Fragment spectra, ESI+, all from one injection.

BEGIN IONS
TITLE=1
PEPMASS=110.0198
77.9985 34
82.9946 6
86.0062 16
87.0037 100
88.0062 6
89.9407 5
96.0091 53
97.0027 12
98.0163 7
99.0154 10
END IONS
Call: Reads as magnesium adduct ion (MgC2H7O2Na+). Observed at 238 s.

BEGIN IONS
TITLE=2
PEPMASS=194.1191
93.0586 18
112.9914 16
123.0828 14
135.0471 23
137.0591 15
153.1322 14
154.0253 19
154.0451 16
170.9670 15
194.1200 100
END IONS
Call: No annotation. Observed at 238 s.

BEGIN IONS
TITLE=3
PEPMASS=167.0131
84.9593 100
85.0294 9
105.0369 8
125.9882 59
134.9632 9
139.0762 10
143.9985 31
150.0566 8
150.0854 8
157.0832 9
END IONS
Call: Likely inorganic or metal-containing ion. A better scan would help confirm this. Observed at 236 s.

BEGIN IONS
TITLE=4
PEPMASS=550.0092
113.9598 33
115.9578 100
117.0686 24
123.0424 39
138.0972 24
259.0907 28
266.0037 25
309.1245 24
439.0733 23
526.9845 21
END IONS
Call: Unknown. Observed at 235 s.

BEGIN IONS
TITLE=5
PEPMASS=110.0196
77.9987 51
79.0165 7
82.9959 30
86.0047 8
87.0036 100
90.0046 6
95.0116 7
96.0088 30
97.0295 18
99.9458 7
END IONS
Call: Reads as magnesium adduct ion (MgC2H7O2Na+). A better scan would help confirm this. Observed at 234 s.

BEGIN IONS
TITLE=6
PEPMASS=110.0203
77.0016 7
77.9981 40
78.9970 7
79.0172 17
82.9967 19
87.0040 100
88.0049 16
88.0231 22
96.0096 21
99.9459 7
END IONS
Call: Reads as magnesium adduct ion (MgC2H7O2Na+). Observed at 236 s.

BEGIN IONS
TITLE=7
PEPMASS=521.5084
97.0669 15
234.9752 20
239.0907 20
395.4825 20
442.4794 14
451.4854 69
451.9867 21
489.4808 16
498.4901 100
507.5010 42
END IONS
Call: Neutral losses: CH4O to 489.4808. Observed at 234 s.

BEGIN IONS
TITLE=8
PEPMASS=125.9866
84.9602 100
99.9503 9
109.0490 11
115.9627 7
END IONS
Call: Likely inorganic or metal-containing ion. Observed at 231 s.

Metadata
Acquired on: maXis
Study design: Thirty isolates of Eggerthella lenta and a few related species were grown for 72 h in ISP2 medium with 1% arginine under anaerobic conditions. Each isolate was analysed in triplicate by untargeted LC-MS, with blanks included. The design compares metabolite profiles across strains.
Sample metadata: method: maXis; run type: blank
Study: UCSF E lenta cultures of 30 isolates
